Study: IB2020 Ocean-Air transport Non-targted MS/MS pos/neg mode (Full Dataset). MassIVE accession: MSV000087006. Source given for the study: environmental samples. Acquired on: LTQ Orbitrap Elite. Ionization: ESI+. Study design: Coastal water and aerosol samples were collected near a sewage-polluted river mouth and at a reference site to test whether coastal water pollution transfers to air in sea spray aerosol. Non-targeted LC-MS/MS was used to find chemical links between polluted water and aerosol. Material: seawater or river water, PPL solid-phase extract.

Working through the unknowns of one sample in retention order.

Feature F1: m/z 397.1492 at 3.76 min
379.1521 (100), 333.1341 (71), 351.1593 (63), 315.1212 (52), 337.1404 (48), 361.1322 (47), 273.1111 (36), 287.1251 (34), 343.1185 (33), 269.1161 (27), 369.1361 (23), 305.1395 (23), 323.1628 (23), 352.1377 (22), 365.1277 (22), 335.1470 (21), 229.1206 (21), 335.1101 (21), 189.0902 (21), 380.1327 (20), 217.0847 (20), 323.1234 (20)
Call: Ion formula probably C19H25O9+.

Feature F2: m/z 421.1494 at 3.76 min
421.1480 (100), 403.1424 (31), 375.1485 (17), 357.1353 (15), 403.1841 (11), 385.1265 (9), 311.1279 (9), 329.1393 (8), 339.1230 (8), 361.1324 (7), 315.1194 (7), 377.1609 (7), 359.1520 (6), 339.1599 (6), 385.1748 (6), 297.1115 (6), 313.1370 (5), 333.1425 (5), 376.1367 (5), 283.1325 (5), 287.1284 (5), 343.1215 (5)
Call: The ion is C21H25O9+.

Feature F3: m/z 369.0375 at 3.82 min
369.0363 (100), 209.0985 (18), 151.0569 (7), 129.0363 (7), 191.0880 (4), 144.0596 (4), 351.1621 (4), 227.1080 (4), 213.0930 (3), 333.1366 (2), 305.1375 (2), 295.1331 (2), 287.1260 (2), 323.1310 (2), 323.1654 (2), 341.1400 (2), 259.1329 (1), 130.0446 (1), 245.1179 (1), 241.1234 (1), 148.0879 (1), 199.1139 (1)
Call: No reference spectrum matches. Formula candidates: C16H18O4PS2+ (score 0.71, explains 51%); C17H18ClO3S2+ (score 0.08, explains 51%). If right, neutral C16H17O4PS2, [M+H]+. Under C16H18O4PS2+: peaks explained: 191.0880 C12H15S+, 151.0569 C9H11S+, 129.0363 C6H9OS+.

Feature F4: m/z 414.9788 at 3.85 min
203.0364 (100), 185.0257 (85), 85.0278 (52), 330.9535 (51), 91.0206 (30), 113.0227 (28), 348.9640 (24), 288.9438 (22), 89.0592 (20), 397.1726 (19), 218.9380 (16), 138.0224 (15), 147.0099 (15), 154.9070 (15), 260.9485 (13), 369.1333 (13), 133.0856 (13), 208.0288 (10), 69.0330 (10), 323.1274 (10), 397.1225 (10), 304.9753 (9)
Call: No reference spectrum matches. No confident formula. Low-mass fragments fit 133.0856 C6H13O3+, 113.0227 C5H5O3+, 89.0592 C4H9O2+, 85.0278 C4H5O2+, 69.0330 C4H5O+.

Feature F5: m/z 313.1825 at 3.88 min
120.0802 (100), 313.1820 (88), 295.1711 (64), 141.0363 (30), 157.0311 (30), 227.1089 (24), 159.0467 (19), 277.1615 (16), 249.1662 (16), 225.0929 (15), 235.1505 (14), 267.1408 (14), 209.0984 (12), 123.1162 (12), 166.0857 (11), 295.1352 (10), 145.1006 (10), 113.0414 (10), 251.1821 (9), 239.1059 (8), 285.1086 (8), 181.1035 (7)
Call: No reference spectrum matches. No confident formula. Mass differences fit H2O to 295.1711, 2 H2O to 277.1615, C2H6O to 267.1408, CH2O2 + H2O to 249.1662. Low-mass fragments fit 123.1162 C9H15+.

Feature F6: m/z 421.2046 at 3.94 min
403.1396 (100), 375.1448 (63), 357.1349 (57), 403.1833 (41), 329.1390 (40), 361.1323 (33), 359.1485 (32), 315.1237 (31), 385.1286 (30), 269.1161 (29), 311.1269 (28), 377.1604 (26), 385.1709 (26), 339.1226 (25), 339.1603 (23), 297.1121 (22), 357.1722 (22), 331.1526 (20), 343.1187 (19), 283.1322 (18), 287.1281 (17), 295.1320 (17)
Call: Reads as metal adduct ion.

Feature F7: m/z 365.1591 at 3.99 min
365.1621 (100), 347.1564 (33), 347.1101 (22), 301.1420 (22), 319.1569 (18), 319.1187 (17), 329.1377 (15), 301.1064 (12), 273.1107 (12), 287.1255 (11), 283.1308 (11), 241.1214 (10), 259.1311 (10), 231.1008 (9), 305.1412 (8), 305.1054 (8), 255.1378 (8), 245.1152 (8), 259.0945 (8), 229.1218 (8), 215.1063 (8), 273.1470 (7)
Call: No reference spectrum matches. No confident formula. Mass differences fit 2 H2O to 329.1377, CH2O2 + H2O to 301.1420.

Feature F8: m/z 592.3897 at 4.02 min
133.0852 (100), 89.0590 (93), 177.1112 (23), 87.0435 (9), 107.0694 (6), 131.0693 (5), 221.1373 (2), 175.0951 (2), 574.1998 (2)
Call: C26H58NO13+; most likely C26H54O13 as [M+NH4]+. No structure assigned. Likely class: Organooxygen compounds.
Peaks:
- 177.1112 = C8H17O4+
- 133.0852 = C6H13O3+
- 131.0693 = C6H11O3+
- 107.0694 = C4H11O3+
- 89.0590 = C4H9O2+
- 87.0435 = C4H7O2+
Structure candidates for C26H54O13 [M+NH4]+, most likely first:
- CCOCCOCCOCCOCCOCCOCCOCCOCCOCCOCCOCCOCCO: 43%
- OCCOCCOCCOCCOCCOCCCCOCCOCCOCCOCCOCCOCCO: 5%
- not listed: 52%

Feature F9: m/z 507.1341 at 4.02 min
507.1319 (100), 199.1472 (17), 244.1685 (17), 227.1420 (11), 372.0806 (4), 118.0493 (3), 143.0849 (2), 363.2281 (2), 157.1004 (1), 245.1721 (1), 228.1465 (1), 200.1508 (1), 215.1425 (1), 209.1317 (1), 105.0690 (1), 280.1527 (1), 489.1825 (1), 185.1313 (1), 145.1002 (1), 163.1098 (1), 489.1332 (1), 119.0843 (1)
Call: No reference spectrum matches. No confident formula. Low-mass fragments fit 157.1004 C12H13+, 143.0849 C11H11+, 118.0493 C4H8NO3+.

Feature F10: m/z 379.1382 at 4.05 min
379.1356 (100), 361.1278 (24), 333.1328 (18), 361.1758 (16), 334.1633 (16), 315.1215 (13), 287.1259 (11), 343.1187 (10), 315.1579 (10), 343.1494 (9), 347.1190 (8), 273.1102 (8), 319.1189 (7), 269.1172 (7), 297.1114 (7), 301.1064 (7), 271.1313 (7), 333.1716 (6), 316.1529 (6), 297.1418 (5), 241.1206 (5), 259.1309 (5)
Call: Ion formula probably C19H23O8+.
Peaks:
- 379.1356 = C19H23O8+ (precursor)
- 361.1278 = C19H21O7+
- 333.1328 = C18H21O6+
- 315.1215 = C18H19O5+
- 301.1064 = C17H17O5+
- 297.1114 = C18H17O4+
- 287.1259 = C17H19O4+
- 273.1102 = C16H17O4+
- 271.1313 = C17H19O3+
- 259.1309 = C16H19O3+
- 241.1206 = C16H17O2+

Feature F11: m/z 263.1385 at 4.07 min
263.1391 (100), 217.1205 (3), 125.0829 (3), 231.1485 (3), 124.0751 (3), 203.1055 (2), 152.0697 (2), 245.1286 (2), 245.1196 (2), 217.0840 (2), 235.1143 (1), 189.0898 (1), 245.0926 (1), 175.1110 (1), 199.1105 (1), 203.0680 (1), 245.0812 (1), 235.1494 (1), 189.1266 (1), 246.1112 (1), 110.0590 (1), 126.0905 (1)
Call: Ion formula probably C14H19N2O3+. Another ion of the same compound would help confirm this.

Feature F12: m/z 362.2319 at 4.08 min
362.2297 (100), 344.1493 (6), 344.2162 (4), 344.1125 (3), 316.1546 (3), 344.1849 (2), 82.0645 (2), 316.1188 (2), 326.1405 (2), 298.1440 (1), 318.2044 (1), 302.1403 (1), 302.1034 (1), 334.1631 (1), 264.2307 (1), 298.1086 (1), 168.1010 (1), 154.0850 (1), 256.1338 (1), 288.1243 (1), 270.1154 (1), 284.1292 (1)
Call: The ion is C21H32NO4+. A better scan would help confirm this.

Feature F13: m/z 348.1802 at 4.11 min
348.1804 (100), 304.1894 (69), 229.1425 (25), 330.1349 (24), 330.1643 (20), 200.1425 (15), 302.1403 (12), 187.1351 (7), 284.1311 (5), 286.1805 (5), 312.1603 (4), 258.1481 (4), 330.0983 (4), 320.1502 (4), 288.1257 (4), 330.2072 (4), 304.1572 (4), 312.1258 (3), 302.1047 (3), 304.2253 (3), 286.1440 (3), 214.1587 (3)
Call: Ion formula probably C19H26NO5+. A better scan would help confirm this.
Peaks:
- 348.1804 = C19H26NO5+ (precursor)
- 304.1894 = C18H26NO3+
- 258.1481 = C16H20NO2+
- 229.1425 = C12H21O4+
- 200.1425 = C14H18N+
- 187.1351 = C13H17N+•

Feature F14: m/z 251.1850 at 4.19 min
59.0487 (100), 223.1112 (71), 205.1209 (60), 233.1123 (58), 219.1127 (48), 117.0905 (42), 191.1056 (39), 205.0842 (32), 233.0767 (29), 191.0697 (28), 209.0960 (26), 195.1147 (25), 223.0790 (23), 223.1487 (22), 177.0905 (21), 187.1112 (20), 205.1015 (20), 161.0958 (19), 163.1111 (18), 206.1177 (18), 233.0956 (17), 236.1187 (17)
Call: The ion is C12H27O5+. A better scan would help confirm this.

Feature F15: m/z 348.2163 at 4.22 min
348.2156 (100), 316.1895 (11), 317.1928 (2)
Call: C20H30NO4+; most likely C20H29NO4 as [M+H]+. No structure assigned.
Peaks:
- 348.2156 = C20H30NO4+ (precursor)
- 316.1895 = C19H26NO3+

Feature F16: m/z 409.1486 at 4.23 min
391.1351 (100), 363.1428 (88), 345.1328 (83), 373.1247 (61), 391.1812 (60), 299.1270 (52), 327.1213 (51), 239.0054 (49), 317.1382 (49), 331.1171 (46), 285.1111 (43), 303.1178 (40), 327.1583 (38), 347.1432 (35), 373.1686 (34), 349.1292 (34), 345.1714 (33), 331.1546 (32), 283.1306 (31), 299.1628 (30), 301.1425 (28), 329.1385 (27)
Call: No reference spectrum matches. No confident formula. Mass differences fit CH2O2 to 363.1428.

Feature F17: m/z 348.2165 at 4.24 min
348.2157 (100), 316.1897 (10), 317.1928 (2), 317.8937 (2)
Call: Ion formula probably C20H30NO4+.
Peaks:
- 348.2157 = C20H30NO4+ (precursor)
- 316.1897 = C19H26NO3+

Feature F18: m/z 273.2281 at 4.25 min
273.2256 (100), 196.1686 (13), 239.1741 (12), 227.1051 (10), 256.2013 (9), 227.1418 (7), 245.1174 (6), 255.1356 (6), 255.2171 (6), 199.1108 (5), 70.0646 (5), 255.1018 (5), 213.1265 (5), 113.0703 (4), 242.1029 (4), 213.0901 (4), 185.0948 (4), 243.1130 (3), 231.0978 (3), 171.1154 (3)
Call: The ion is C13H29N4O2+. A better scan would help confirm this.

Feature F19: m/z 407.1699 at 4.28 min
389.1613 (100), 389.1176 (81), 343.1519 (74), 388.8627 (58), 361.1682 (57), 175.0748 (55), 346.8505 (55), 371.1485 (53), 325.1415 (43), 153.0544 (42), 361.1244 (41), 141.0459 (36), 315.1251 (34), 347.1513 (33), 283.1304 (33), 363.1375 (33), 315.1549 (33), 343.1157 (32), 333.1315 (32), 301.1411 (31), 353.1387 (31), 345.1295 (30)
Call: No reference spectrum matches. No confident formula. Mass differences fit 2 H2O to 371.1485, CH2O2 + H2O to 343.1519. Low-mass fragments fit 153.0544 C8H9O3+.

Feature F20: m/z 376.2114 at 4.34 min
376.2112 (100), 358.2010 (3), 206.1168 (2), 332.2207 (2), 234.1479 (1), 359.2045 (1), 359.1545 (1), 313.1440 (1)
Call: C21H30NO5+; most likely C21H29NO5 as [M+H]+. No structure assigned.

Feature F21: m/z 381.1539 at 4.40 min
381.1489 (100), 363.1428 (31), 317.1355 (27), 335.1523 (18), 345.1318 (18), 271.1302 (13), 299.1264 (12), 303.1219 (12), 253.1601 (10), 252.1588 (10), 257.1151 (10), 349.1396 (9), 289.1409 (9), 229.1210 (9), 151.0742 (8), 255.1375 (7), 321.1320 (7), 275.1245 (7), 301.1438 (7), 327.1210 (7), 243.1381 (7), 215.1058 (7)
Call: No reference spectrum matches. No confident formula. Mass differences fit H2O to 363.1428, 2 H2O to 345.1318, C2H4O2 to 321.1320, CH2O2 + H2O to 317.1355.

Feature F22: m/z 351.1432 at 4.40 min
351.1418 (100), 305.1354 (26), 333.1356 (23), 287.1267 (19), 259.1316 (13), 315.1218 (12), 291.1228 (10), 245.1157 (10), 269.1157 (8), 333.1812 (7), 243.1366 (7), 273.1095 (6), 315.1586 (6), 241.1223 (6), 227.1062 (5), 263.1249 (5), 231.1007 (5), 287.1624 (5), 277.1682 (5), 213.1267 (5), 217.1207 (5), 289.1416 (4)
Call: C18H23O7+; most likely C18H22O7 as [M+H]+. No structure assigned.
Peaks:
- 351.1418 = C18H23O7+ (precursor)
- 315.1218 = C18H19O5+
- 289.1416 = C17H21O4+
- 287.1267 = C17H19O4+
- 269.1157 = C17H17O3+
- 259.1316 = C16H19O3+
- 245.1157 = C15H17O3+
- 243.1366 = C16H19O2+
- 231.1007 = C14H15O3+
- 227.1062 = C15H15O2+
- 217.1207 = C14H17O2+
- 213.1267 = C15H17O+
